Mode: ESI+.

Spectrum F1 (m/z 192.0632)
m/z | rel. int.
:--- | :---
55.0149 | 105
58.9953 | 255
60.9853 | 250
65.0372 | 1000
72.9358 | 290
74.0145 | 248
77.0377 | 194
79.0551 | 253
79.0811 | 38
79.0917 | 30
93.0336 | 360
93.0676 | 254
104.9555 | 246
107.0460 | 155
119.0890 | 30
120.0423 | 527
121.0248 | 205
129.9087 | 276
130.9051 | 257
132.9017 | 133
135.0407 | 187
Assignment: Ion formula probably C10H10NO3+. This scan alone may not settle the call. Some main peaks are unassigned, so the spectrum may be mixed. Retention 43 s.

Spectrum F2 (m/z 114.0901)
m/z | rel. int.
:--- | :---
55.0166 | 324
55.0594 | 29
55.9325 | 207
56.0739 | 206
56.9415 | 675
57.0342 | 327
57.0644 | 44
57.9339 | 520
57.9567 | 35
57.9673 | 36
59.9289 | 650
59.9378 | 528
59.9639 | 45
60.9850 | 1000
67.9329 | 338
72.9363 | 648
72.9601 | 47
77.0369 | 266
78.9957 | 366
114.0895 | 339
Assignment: Ion formula probably C6H12NO+. This scan alone may not settle the call. Some main peaks are unassigned, so the spectrum may be mixed. Retention 60 s.

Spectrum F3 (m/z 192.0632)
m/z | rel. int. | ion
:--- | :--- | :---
56.9635 | 93 | 
57.0704 | 92 | 
65.0379 | 104 | C5H5+
70.9552 | 91 | 
72.0456 | 92 | 
82.0614 | 83 | 
84.9580 | 151 | 
90.1000 | 83 | 
95.0857 | 95 | 
102.9478 | 94 | 
106.0616 | 71 | 
107.0456 | 88 | 
108.0876 | 92 | 
119.0476 | 94 | C8H7O+ (loss of C2H3NO2)
120.0430 | 220 | C7H6NO+ (loss of C3H4O2)
121.0267 | 1000 | C7H5O2+ (loss of C3H5NO)
121.0743 | 37 | 
122.9670 | 50 | 
131.0840 | 94 | 
133.9217 | 96 | 
134.1051 | 93 | 
134.1504 | 37 | 
135.0402 | 91 | 
148.9059 | 50 | 
152.0202 | 73 | 
162.0529 | 439 | C9H8NO2+ (loss of CH2O)
174.9659 | 94 | 
192.0658 | 92 | C10H10NO3+ (precursor)
Assignment: C10H10NO3+; most likely C10H9NO3 as [M+H]+. No structure assigned. This scan alone may not settle the call. Confidence 0.72. Retention 55 s.

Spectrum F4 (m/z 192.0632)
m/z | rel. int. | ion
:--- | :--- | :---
65.0383 | 156 | C5H5+
68.9604 | 78 | 
81.0676 | 46 | 
87.0874 | 46 | 
95.0471 | 65 | 
103.0125 | 82 | 
105.0310 | 77 | 
107.0485 | 243 | C7H7O+ (loss of C3H3NO2)
107.8443 | 53 | 
119.0455 | 73 | 
120.0429 | 350 | C7H6NO+ (loss of C3H4O2)
120.0893 | 21 | 
121.0272 | 1000 | C7H5O2+ (loss of C3H5NO)
121.0741 | 39 | 
131.0853 | 81 | 
131.9921 | 76 | 
132.9018 | 169 | 
133.0495 | 79 | 
135.0659 | 158 | C8H9NO+•
135.1147 | 91 | 
147.0429 | 55 | C9H7O2+ (loss of CH3NO)
161.9174 | 23 | 
162.0529 | 505 | C9H8NO2+ (loss of CH2O)
163.0742 | 86 | 
164.0587 | 77 | 
168.9249 | 80 | 
192.0659 | 256 | C10H10NO3+ (precursor)
Assignment: Ion formula probably C10H10NO3+. Confidence 0.59. Retention 75 s.

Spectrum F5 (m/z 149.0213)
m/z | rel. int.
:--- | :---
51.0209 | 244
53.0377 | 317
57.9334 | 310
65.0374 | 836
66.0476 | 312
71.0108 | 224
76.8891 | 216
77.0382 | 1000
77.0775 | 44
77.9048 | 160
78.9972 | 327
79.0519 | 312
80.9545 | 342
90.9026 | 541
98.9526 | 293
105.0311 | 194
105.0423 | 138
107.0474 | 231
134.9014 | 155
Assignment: Ion formula probably C8H5O3+. This scan alone may not settle the call. Some main peaks are unassigned, so the spectrum may be mixed. Retention 74 s.

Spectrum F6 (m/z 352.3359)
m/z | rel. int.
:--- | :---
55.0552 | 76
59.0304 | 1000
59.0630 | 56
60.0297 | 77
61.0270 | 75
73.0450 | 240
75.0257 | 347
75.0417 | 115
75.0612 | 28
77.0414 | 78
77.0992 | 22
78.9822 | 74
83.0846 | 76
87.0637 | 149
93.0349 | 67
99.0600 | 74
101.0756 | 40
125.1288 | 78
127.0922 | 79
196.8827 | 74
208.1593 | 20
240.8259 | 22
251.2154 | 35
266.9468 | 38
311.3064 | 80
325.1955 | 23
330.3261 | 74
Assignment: Fragments with one fitting formula: 83.0846 C6H11+, 61.0270 C2H5O2+. Retention 71 s.

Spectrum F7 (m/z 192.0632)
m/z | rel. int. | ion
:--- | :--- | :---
51.0231 | 242 | C4H3+
55.9331 | 59 | 
56.9641 | 126 | 
65.0378 | 1000 | C5H5+
65.0716 | 41 | 
67.0414 | 121 | 
70.0247 | 30 | 
72.9348 | 139 | 
77.0381 | 244 | C6H5+
90.0044 | 23 | 
92.0485 | 124 | C6H6N+
92.8666 | 83 | 
93.0331 | 349 | C6H5O+ (loss of C4H5NO2)
93.0710 | 154 | 
95.9020 | 23 | 
102.0441 | 126 | 
107.0478 | 581 | C7H7O+ (loss of C3H3NO2)
107.0920 | 30 | 
108.9602 | 122 | 
130.8849 | 123 | 
150.9237 | 25 | 
172.9635 | 43 | 
Assignment: C10H10NO3+; most likely C10H9NO3 as [M+H]+. No structure assigned. This scan alone may not settle the call. Confidence 0.76. Retention 62 s.

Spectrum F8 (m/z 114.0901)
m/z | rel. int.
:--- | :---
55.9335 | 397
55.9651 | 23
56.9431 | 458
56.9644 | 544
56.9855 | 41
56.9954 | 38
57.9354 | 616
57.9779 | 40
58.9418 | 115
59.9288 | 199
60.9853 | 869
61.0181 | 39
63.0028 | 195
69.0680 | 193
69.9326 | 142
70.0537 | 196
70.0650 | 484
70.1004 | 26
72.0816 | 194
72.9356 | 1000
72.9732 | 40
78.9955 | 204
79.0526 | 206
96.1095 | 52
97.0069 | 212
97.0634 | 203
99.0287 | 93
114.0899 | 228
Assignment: Ion formula probably C6H12NO+. This scan alone may not settle the call. Some main peaks are unassigned, so the spectrum may be mixed. Retention 53 s.

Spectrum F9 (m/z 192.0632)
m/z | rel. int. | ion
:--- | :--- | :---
56.9643 | 387 | 
58.0635 | 83 | 
65.0386 | 1000 | C5H5+
65.0736 | 51 | 
66.0396 | 55 | 
69.0710 | 53 | 
73.9389 | 315 | 
77.0377 | 597 | C6H5+
92.0483 | 288 | C6H6N+
102.0309 | 291 | 
104.1172 | 164 | 
107.0452 | 41 | 
109.0870 | 127 | 
116.0502 | 283 | 
121.0268 | 466 | C7H5O2+ (loss of C3H5NO)
122.0301 | 301 | 
122.0934 | 43 | 
134.0615 | 289 | 
134.8928 | 295 | 
152.0605 | 283 | 
152.1115 | 38 | 
165.0654 | 145 | 
Assignment: C10H10NO3+; most likely C10H9NO3 as [M+H]+. No structure assigned. This scan alone may not settle the call. Confidence 0.78. Retention 49 s.

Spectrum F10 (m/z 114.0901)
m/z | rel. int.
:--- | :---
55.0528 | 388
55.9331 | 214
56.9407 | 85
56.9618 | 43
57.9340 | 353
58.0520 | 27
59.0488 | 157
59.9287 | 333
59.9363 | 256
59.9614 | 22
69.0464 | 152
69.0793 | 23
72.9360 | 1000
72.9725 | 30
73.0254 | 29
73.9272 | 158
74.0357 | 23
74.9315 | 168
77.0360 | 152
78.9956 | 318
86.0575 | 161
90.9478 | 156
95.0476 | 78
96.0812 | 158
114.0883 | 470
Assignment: Ion formula probably C6H12NO+. This scan alone may not settle the call. Some main peaks are unassigned, so the spectrum may be mixed. Retention 46 s.

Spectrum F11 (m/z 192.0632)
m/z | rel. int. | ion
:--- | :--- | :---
55.9342 | 77 | 
58.0646 | 81 | 
58.9589 | 87 | 
79.0531 | 80 | C6H7+
84.9578 | 234 | 
91.8778 | 22 | 
95.0853 | 81 | 
106.0601 | 41 | 
109.0973 | 29 | 
109.8828 | 57 | 
113.0198 | 30 | 
120.0434 | 88 | C7H6NO+ (loss of C3H4O2)
121.0271 | 1000 | C7H5O2+ (loss of C3H5NO)
121.0739 | 45 | 
121.1123 | 25 | 
122.0316 | 79 | 
122.9671 | 78 | 
123.0774 | 67 | 
132.9219 | 81 | 
134.0922 | 24 | 
138.9602 | 77 | 
139.0205 | 30 | 
152.9008 | 78 | 
153.9783 | 42 | 
162.0531 | 374 | C9H8NO2+ (loss of CH2O)
170.9165 | 80 | 
174.1318 | 78 | 
192.0611 | 84 | 
Assignment: C10H10NO3+; most likely C10H9NO3 as [M+H]+. No structure assigned. This scan alone may not settle the call. Confidence 0.71. Retention 66 s.

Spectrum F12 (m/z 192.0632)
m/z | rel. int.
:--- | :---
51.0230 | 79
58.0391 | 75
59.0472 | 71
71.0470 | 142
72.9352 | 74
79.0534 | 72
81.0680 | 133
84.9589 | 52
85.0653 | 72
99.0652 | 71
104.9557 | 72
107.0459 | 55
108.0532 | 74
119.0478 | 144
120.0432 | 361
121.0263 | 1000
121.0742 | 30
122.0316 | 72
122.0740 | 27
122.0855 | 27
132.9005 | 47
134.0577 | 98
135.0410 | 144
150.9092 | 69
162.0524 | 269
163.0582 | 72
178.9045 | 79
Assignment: Ion formula probably C10H10NO3+. This scan alone may not settle the call. Some main peaks are unassigned, so the spectrum may be mixed. Retention 61 s.

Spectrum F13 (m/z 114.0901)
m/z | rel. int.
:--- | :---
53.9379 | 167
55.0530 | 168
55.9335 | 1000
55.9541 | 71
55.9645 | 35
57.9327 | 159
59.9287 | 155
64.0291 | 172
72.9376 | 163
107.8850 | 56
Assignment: Ion formula probably C6H12NO+. This scan alone may not settle the call. Some main peaks are unassigned, so the spectrum may be mixed. Retention 60 s.

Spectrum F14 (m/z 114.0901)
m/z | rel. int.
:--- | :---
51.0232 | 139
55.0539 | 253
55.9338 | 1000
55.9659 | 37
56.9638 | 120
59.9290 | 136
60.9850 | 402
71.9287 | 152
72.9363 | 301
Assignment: Reads as inorganic or metal-containing ion. Confidence 0.80. Retention 54 s.

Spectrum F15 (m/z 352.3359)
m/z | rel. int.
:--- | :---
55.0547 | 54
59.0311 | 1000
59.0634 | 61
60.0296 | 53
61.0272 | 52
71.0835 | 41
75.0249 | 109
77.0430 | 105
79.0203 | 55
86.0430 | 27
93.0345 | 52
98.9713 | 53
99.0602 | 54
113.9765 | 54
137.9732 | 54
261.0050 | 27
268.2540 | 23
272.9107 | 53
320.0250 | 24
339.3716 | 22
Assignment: Fragments with one fitting formula: 61.0272 C2H5O2+, 55.0547 C4H7+. Retention 52 s.

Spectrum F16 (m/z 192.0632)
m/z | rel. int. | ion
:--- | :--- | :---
55.9340 | 131 | 
56.9627 | 113 | 
65.0386 | 1000 | C5H5+
65.0719 | 66 | 
67.0533 | 151 | C5H7+
70.9426 | 76 | 
72.9367 | 152 | 
77.0387 | 154 | C6H5+
80.0248 | 148 | C5H4O+•
84.9360 | 84 | 
92.0250 | 78 | 
101.9943 | 77 | 
102.0314 | 98 | 
103.0552 | 80 | 
107.0456 | 29 | 
109.8681 | 43 | 
120.0411 | 77 | 
121.0275 | 203 | C7H5O2+ (loss of C3H5NO)
122.0314 | 86 | 
150.9146 | 79 | 
156.9036 | 68 | 
Assignment: Ion formula probably C10H10NO3+. This scan alone may not settle the call. Confidence 0.77. Retention 56 s.

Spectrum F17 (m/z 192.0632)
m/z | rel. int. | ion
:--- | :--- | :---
56.9640 | 71 | 
57.0526 | 25 | 
58.0644 | 74 | 
84.9586 | 72 | 
93.0320 | 75 | C6H5O+ (loss of C4H5NO2)
95.0858 | 150 | 
97.0078 | 80 | 
99.0435 | 74 | C5H7O2+ (loss of C5H3NO)
105.0665 | 52 | 
106.9526 | 71 | 
107.0485 | 72 | C7H7O+ (loss of C3H3NO2)
114.0912 | 71 | 
115.9645 | 74 | 
120.0444 | 266 | C7H6NO+ (loss of C3H4O2)
121.0272 | 1000 | C7H5O2+ (loss of C3H5NO)
121.0748 | 38 | 
122.9682 | 72 | 
135.0777 | 73 | 
146.9733 | 71 | 
147.0194 | 72 | 
160.0836 | 71 | 
162.0537 | 240 | C9H8NO2+ (loss of CH2O)
163.0546 | 127 | 
163.9005 | 73 | 
164.0676 | 142 | 
170.9109 | 39 | 
174.0514 | 74 | 
192.0625 | 93 | C10H10NO3+ (precursor)
Assignment: C10H10NO3+; most likely C10H9NO3 as [M+H]+. No structure assigned. This scan alone may not settle the call. Confidence 0.71. Retention 42 s.

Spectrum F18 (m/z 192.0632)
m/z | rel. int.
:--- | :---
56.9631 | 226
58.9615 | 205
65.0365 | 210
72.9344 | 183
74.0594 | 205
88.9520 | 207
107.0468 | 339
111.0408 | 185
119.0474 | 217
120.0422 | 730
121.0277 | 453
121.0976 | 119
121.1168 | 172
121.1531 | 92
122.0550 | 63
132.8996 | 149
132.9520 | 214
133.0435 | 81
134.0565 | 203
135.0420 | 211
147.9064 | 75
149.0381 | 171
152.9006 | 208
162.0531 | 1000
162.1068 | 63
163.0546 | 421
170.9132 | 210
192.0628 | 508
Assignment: Ion formula probably C10H10NO3+. This scan alone may not settle the call. Some main peaks are unassigned, so the spectrum may be mixed. Retention 48 s.

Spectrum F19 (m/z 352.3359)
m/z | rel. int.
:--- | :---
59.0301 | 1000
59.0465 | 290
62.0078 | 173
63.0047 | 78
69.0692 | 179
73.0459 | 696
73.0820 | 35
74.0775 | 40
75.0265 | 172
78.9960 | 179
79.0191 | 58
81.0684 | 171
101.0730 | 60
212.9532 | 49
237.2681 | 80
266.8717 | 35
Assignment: Fragments with one fitting formula: 81.0684 C6H9+, 69.0692 C5H9+. Retention 45 s.

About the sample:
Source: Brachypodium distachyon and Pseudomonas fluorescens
Instrument: 6520 Quadrupole Time-of-Flight LC/MS
Material: plant growth solution
Strain: Bd21 and SBW25
Dataset: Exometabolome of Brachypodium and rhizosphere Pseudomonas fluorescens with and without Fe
